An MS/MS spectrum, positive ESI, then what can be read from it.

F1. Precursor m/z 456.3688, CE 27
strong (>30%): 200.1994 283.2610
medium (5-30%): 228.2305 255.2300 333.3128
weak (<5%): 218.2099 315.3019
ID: Tentative formulas, best first: C26H50NO5+ (100% of fragment height). Assuming C26H50NO5+: assigned ions: 333.3128 C23H41O+, 283.2610 C18H35O2+, 255.2300 C16H31O2+, 228.2305 C14H30NO+, 200.1994 C12H26NO+. The spectrum may be mixed. Elutes at 7.7 min.

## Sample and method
Organism: Helicoverpa armigera
Acquired on: Thermo Fusion Tribrid Orbitrap
This injection: material: whole larvae; method: positive mode; medium: artificial diet; time: late response (48 h); treatment: artificial diet (control); sample source: Late
Dataset: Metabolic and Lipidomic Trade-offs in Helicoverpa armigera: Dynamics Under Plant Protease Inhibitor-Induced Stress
